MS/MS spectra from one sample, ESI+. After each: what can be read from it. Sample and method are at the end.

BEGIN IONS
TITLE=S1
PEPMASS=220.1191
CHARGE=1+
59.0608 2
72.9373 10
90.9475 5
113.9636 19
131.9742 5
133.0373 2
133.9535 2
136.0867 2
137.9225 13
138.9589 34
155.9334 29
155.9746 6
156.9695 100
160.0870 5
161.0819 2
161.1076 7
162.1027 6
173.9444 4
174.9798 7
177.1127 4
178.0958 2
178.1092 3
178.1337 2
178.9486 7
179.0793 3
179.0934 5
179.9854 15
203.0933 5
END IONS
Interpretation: Tentative composition C10H14N5O+. The call may need more than this one scan. Much of the strong signal is not assigned to this ion. Retention time: 711 s.

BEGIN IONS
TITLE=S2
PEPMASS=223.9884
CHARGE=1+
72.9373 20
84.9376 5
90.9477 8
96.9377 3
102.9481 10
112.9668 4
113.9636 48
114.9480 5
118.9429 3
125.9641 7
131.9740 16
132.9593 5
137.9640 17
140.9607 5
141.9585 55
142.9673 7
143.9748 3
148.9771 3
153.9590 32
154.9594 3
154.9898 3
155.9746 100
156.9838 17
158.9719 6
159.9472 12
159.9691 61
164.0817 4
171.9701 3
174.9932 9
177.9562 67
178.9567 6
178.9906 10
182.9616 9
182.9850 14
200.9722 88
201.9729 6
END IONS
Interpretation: Reads as inorganic or metal-containing ion. Estimated probability 0.80. Retention time: 712 s.

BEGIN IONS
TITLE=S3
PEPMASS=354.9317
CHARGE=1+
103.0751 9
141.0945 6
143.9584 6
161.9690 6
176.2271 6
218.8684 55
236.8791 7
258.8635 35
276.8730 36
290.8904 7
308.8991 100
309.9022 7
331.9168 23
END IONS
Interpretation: Reads as inorganic or metal-containing ion. Estimated probability 0.80. Retention time: 712 s.

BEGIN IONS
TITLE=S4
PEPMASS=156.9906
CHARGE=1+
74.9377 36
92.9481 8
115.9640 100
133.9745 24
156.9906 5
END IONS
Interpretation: Reads as inorganic or metal-containing ion. Estimated probability 0.80. Retention time: 713 s.

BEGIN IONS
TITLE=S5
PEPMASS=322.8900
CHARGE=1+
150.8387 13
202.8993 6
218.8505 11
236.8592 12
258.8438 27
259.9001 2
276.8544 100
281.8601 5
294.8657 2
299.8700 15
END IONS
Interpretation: Reads as inorganic or metal-containing ion. Estimated probability 0.80. Retention time: 713 s.

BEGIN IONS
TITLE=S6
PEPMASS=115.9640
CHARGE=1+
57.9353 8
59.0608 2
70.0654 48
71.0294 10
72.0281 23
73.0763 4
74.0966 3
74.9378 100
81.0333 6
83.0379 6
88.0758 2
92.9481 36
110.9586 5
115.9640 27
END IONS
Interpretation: Reads as nickel adduct ion (NiC2H4NO+). Estimated probability 0.77. Retention time: 714 s.

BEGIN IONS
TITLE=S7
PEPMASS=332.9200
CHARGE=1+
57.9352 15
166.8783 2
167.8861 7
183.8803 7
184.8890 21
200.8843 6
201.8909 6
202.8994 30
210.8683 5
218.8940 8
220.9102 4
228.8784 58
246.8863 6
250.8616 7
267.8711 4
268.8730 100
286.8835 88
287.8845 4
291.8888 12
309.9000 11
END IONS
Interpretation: Reads as inorganic or metal-containing ion. Estimated probability 0.80. Retention time: 714 s.

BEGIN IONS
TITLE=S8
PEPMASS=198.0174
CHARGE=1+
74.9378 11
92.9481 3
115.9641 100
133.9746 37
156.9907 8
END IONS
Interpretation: Reads as inorganic or metal-containing ion. Estimated probability 0.80. Retention time: 714 s.

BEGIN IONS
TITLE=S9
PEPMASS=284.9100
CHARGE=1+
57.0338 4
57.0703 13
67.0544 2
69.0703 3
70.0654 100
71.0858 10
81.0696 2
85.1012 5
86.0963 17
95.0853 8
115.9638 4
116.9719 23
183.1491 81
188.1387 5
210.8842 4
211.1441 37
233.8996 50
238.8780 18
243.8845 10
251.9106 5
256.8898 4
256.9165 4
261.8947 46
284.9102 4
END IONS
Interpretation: Reads as inorganic or metal-containing ion. This scan alone may not settle the call. Estimated probability 0.78. Retention time: 714 s.

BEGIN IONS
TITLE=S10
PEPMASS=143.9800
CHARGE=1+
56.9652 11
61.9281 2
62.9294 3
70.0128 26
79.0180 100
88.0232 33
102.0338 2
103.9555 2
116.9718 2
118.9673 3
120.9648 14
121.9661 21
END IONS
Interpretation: Reads as inorganic or metal-containing ion. This scan alone may not settle the call. Estimated probability 0.78. Retention time: 714 s.

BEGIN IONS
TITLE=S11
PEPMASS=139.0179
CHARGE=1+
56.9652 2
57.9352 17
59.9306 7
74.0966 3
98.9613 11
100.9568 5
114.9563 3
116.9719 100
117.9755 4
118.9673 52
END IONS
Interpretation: Reads as inorganic or metal-containing ion. Estimated probability 0.80. Retention time: 714 s.

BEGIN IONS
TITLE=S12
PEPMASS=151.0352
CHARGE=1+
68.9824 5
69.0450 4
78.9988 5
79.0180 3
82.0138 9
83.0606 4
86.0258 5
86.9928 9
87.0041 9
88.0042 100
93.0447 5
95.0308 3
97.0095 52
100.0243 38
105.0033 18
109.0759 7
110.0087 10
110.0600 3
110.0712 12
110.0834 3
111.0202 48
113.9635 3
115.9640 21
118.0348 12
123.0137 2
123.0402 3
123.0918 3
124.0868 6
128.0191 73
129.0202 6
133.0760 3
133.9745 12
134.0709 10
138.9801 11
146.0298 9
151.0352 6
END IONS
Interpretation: Reads as magnesium adduct ion (MgC5H7N2O2+). This scan alone may not settle the call. Estimated probability 0.80. Retention time: 716 s.

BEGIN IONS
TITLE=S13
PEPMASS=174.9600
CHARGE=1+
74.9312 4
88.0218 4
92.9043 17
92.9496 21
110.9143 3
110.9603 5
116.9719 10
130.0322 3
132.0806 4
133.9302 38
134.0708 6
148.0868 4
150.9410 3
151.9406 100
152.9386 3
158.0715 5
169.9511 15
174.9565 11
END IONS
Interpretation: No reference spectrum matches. Formula: undetermined. Retention time: 716 s.

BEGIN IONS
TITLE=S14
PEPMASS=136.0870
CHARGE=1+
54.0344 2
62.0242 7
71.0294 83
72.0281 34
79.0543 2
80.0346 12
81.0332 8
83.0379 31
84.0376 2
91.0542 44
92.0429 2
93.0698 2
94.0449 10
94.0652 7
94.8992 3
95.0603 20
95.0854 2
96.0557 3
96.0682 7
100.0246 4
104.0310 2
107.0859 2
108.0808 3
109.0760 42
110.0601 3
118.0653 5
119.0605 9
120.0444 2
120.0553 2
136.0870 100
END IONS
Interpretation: Composition C7H10N3+; not identified further. Retention time: 716 s.

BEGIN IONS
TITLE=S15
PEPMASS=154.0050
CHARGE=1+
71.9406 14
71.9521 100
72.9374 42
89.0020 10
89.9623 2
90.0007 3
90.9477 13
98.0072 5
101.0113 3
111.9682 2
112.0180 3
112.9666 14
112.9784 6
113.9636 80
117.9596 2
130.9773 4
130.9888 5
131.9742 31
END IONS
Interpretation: Reads as inorganic or metal-containing ion. Estimated probability 0.80. Retention time: 717 s.

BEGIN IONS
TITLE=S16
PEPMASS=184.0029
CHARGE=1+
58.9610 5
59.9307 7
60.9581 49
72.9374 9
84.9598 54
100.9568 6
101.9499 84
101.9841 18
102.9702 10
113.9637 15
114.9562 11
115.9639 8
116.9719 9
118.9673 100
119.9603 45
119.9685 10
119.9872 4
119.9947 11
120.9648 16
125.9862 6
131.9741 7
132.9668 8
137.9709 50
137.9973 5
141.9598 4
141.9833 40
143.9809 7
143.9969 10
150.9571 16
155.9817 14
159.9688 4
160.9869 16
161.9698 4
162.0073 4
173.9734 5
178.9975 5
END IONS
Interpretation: Reads as inorganic or metal-containing ion. Estimated probability 0.80. Retention time: 717 s.

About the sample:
Sample origin: Escherichia coli
Instrument: Q Exactive
Preparation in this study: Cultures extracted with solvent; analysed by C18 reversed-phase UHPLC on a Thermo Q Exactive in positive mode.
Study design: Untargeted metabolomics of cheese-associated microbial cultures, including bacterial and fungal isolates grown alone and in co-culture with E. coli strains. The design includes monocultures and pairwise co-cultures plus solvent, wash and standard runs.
Method: C18 RP-UHPLC positive, Q Exactive
Dataset: cheese cultures - Jan 2018
Repository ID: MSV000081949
